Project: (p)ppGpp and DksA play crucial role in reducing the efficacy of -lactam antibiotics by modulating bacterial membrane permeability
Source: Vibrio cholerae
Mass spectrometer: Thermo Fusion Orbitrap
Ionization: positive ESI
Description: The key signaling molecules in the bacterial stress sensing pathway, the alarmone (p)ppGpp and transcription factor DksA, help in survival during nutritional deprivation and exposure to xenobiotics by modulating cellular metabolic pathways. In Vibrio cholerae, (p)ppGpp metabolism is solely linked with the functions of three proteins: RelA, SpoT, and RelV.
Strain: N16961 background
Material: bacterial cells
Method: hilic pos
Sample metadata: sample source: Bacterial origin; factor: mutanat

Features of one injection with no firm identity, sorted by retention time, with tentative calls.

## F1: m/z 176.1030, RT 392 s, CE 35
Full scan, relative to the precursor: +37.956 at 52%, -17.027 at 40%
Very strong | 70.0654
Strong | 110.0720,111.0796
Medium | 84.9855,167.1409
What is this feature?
C6H14N3O3+; most likely C6H13N3O3 as [M+H]+. No structure assigned. Estimated probability 0.83.
Peak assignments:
  70.0654 C4H8N+
  110.0720 C5H8N3+ loss of CH6O3
Structure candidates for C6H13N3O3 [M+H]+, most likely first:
  Citrulline, NC(=O)NCCCC(N)C(=O)O (34%)
  none of these (66%)

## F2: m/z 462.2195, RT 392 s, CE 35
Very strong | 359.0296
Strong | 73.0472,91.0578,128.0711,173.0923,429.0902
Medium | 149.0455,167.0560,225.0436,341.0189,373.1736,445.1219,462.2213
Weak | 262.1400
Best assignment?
Likely siloxane background ion. Estimated probability 0.95. The spectrum may be mixed.

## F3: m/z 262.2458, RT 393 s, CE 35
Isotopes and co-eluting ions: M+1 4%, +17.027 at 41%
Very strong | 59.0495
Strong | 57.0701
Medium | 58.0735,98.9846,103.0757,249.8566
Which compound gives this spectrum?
[M+H]+ of C15H32O3; a weak lead is 1-[2-(2-methoxyethoxy)ethoxy]decane, CCCCCCCCCCOCCOCCOC or something close to it. Class: Organooxygen compounds. What was isolated is the M+1 isotope of that ion. Estimated probability 0.55.

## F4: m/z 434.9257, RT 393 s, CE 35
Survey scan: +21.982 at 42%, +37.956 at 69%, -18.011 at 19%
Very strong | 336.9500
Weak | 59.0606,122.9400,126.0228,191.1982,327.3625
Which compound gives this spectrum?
Likely inorganic or metal-containing ion. This scan alone may not settle the call. Estimated probability 0.78.

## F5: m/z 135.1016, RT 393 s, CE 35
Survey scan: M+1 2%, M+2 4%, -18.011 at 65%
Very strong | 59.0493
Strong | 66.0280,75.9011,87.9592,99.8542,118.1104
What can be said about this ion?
C6H15O3+; most likely C6H14O3 as [M+H]+. No structure assigned. Some main peaks are unassigned, so the spectrum may be mixed.

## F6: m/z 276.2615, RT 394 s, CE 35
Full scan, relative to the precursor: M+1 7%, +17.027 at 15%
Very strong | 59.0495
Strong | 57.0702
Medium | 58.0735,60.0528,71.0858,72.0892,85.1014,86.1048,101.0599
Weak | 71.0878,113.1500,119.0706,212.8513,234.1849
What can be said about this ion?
C16H35O3+; most likely C16H34O3 as [M+H]+. No structure assigned. What was isolated is the M+1 isotope of that ion. Estimated probability 0.92.

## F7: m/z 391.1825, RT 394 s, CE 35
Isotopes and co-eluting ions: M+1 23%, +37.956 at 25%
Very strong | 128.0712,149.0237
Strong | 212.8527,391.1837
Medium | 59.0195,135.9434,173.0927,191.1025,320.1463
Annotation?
C15H27N4O8+; most likely C15H26N4O8 as [M+H]+. No structure assigned. Estimated probability 0.73.
Peak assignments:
  128.0712 C6H10NO2+
  149.0237 C8H5O3+
  173.0927 C7H13N2O3+
  191.1025 C7H15N2O4+
  320.1463 C12H22N3O7+ loss of C3H5NO
  391.1837 precursor
Structure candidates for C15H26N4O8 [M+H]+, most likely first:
  alanyl-gamma-glutamyl-meso-diaminopimelic acid, CC(N)C(=O)NC(CCC(=O)NC(CCCC(N)C(=O)O)C(=O)O)C(=O)O (43%)
  CC(N)C(=O)NC(CCC(=O)O)C(=O)NC(CCCC(N)C(=O)O)C(=O)O (6%)
  none of these (51%)

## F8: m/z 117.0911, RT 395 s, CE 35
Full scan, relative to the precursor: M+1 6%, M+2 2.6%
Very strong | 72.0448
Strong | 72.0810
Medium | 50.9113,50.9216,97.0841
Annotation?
Composition C6H13O2+; not identified further. Possibly formed in the source. Some main peaks are unassigned, so the spectrum may be mixed.

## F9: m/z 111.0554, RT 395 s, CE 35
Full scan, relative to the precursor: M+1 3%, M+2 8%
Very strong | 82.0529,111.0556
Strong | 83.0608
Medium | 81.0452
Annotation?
Likely Imidazole-4-acetaldehyde, O=CCc1c[nH]cn1 (C5H6N2O, [M+H]+). Class: Azoles. Estimated probability 0.82.
Peak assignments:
  81.0452 C4H5N2+ loss of CH2O
  83.0608 C4H7N2+ loss of CO
  111.0556 precursor
Structure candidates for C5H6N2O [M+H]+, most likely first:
  Imidazole-4-acetaldehyde, O=CCc1c[nH]cn1 (82%)
  none of these (18%)

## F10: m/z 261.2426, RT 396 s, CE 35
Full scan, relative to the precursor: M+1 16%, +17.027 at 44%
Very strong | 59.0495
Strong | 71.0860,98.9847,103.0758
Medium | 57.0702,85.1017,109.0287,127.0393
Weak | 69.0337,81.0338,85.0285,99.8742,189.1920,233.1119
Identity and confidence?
[M+H]+ of C15H32O3; a weak lead is 1-[2-(2-methoxyethoxy)ethoxy]decane, CCCCCCCCCCOCCOCCOC or something close to it. Class: Organooxygen compounds. Estimated probability 0.63.
Peak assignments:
  57.0702 C4H9+
  59.0495 C3H7O+
  69.0337 C4H5O+
  71.0860 C5H11+
  85.1017 C6H13+
  103.0758 C5H11O2+
Structure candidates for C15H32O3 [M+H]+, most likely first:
  1-[2-(2-methoxyethoxy)ethoxy]decane, CCCCCCCCCCOCCOCCOC (63%)
  none of these (37%)

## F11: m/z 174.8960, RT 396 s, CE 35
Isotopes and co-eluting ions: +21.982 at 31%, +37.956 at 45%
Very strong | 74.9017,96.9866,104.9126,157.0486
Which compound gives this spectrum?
Likely inorganic or metal-containing ion. Estimated probability 0.65.

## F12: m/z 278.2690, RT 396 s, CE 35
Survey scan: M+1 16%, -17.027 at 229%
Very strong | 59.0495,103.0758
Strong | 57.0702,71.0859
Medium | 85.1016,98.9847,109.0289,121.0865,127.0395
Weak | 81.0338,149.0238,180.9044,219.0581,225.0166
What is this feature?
[M+NH4]+ of C15H32O3; a weak lead is 1-[2-(2-methoxyethoxy)ethoxy]decane, CCCCCCCCCCOCCOCCOC or something close to it. Class: Organooxygen compounds. Estimated probability 0.50.
Peak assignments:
  57.0702 C4H9+
  59.0495 C3H7O+
  71.0859 C5H11+
  85.1016 C6H13+
  103.0758 C5H11O2+
  121.0865 C5H13O3+
Structure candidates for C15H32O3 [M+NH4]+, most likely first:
  1-[2-(2-methoxyethoxy)ethoxy]decane, CCCCCCCCCCOCCOCCOC (50%)
  2-(1-decoxypropan-2-yloxy)ethanol, CCCCCCCCCCOCC(C)OCCO (4%)
  none of these (46%)

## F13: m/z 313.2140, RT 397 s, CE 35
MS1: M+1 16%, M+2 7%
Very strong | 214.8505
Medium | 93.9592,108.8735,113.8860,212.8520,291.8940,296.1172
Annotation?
Composition C16H34KO3+; not identified further. Another ion of the same compound would help confirm this. Some main peaks are unassigned, so the spectrum may be mixed.

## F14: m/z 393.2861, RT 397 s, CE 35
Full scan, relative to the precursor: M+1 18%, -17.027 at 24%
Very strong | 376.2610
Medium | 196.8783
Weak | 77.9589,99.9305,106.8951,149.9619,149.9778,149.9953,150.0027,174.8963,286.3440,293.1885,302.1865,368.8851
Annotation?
Best ion formula, uncertain: C21H37N4O3+. This scan alone may not settle the call. Estimated probability 0.79.
Peak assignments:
  376.2610 C21H34N3O3+ loss of NH3

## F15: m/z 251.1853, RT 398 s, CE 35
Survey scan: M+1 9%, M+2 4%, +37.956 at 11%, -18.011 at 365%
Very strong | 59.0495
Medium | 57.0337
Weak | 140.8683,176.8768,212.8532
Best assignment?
Tentatively Tetrapropylene glycol, CC(O)COC(C)COC(C)COC(C)CO (C12H26O5, [M+H]+). Estimated probability 0.53.
Peak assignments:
  57.0337 C3H5O+
  59.0495 C3H7O+
Structure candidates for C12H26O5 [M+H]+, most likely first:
  Tetrapropylene glycol, CC(O)COC(C)COC(C)COC(C)CO (53%)
  CC(O)COC(C)COCC(C)OCC(C)O (6%)
  1-[2-[2-(2-hydroxypropoxy)propoxy]propoxy]propan-2-ol, CC(O)COCC(C)OCC(C)OCC(C)O (5%)
  CC(O)COCC(C)OC(C)COCC(C)O (5%)
  3-[3-[3-(3-hydroxypropoxy)propoxy]propoxy]propan-1-ol, OCCCOCCCOCCCOCCCO (5%)
  none of these (26%)

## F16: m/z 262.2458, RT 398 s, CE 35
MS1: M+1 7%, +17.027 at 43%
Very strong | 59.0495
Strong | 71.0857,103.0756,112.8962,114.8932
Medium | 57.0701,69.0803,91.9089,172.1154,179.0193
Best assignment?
[M+H]+ of C15H32O3; a weak lead is 1-[2-(2-methoxyethoxy)ethoxy]decane, CCCCCCCCCCOCCOCCOC or something close to it. Class: Organooxygen compounds. What was isolated is the M+1 isotope of that ion. Estimated probability 0.57.

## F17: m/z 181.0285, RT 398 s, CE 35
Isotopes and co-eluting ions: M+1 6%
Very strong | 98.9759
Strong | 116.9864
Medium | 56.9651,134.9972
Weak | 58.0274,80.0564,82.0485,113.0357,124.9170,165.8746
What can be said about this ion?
Likely inorganic or metal-containing ion. Estimated probability 0.80.

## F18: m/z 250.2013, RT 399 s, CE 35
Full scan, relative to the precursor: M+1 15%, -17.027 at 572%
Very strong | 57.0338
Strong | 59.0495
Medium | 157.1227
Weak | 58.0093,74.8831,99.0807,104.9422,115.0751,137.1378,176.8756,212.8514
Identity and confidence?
Best ion formula, uncertain: C12H28NO4+. Estimated probability 0.67.
Peak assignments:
  57.0338 C3H5O+
  59.0495 C3H7O+
  99.0807 C6H11O+
  115.0751 C6H11O2+
  157.1227 C9H17O2+ loss of C3H11NO2
Structure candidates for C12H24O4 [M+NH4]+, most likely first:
  C=CCOCC(C)OCC(C)OCC(C)O (31%)
  2-[2-(2-prop-2-enoxypropoxy)propoxy]propan-1-ol, C=CCOC(C)COC(C)COC(C)CO (5%)
  none of these (64%)

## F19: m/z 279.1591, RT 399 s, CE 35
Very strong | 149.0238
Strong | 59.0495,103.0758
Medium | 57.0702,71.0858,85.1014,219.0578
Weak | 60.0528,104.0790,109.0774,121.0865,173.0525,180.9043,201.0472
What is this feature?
C16H23O4+; most likely C16H22O4 as [M+H]+. No structure assigned. Estimated probability 0.87. The spectrum may be mixed.
Peak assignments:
  57.0702 C4H9+
  59.0495 C3H7O+
  71.0858 C5H11+
  85.1014 C6H13+
  103.0758 C5H11O2+
  121.0865 C5H13O3+
  149.0238 C8H5O3+
Structure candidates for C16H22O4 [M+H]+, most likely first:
  Octyl hydrogen phthalate, CCCCCCCCOC(=O)c1ccccc1C(=O)O (13%)
  Dibutyl phthalate, CCCCOC(=O)c1ccccc1C(=O)OCCCC (6%)
  Diisobutyl phthalate, CC(C)COC(=O)c1ccccc1C(=O)OCC(C)C (4%)
  none of these (77%)

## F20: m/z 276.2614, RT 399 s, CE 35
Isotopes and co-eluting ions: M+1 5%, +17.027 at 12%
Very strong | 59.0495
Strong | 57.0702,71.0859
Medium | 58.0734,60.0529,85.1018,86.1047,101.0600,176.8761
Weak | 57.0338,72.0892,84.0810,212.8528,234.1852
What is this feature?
C16H35O3+; most likely C16H34O3 as [M+H]+. No structure assigned. What was isolated is the M+1 isotope of that ion. Estimated probability 0.92.

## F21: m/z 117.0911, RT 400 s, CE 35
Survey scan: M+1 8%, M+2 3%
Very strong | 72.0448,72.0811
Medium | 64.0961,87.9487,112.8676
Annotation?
Composition C6H13O2+; not identified further. Possibly formed in the source. Some main peaks are unassigned, so the spectrum may be mixed.

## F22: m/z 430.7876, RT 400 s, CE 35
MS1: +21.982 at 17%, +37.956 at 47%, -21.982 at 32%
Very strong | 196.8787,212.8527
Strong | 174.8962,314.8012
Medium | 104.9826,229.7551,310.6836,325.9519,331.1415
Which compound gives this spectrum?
Likely inorganic or metal-containing ion. Estimated probability 0.80.

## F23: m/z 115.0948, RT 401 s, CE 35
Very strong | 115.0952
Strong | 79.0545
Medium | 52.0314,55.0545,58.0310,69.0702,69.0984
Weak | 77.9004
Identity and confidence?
Composition C6H12NO+; not identified further. What was isolated is the M+1 isotope of that ion. Estimated probability 0.98. The spectrum may be mixed.

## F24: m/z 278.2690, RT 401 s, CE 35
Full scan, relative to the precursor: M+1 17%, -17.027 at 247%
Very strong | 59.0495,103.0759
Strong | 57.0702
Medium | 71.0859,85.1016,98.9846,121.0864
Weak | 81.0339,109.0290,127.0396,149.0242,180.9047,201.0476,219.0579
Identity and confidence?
[M+NH4]+ of C15H32O3; a weak lead is 1-[2-(2-methoxyethoxy)ethoxy]decane, CCCCCCCCCCOCCOCCOC or something close to it. Estimated probability 0.52.
Peak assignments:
  57.0702 C4H9+
  59.0495 C3H7O+
  71.0859 C5H11+
  85.1016 C6H13+
  103.0759 C5H11O2+
  121.0864 C5H13O3+
Structure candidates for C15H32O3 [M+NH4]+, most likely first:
  1-[2-(2-methoxyethoxy)ethoxy]decane, CCCCCCCCCCOCCOCCOC (52%)
  2-(1-decoxypropan-2-yloxy)ethanol, CCCCCCCCCCOCC(C)OCCO (4%)
  none of these (44%)

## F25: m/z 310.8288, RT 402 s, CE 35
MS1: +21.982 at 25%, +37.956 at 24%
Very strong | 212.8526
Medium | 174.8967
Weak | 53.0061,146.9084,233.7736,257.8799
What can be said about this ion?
Likely inorganic or metal-containing ion. Estimated probability 0.65.

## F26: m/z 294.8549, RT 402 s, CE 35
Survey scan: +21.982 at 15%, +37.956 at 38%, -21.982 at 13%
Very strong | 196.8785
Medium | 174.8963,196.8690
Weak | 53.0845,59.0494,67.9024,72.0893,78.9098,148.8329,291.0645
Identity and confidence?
Likely inorganic or metal-containing ion. This scan alone may not settle the call. Estimated probability 0.78.

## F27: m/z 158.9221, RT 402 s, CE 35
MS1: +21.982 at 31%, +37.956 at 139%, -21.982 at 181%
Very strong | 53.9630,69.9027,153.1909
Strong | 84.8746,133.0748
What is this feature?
Likely inorganic or metal-containing ion. Estimated probability 0.65.

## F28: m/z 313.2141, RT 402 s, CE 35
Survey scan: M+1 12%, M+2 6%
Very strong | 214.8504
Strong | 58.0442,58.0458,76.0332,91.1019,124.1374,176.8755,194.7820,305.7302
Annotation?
Composition C16H34KO3+; not identified further. Another ion of the same compound would help confirm this. Some main peaks are unassigned, so the spectrum may be mixed.

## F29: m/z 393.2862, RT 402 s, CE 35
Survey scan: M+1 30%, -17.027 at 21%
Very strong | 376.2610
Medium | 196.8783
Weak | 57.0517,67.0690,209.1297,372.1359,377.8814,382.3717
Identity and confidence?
Tentatively CC(C)(C)C(=O)Nc1cc(NC(=O)C(C)(C)C)cc(NC(=O)C(C)(C)C)c1 (C21H33N3O3, [M+NH4]+). Class: Benzene and substituted derivatives. This scan alone may not settle the call. Estimated probability 0.56.
Peak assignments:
  209.1297 C11H17N2O2+
  376.2610 C21H34N3O3+ loss of NH3
Structure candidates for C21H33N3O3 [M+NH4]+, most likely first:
  CC(C)(C)C(=O)Nc1cc(NC(=O)C(C)(C)C)cc(NC(=O)C(C)(C)C)c1 (56%)
  none of these (44%)
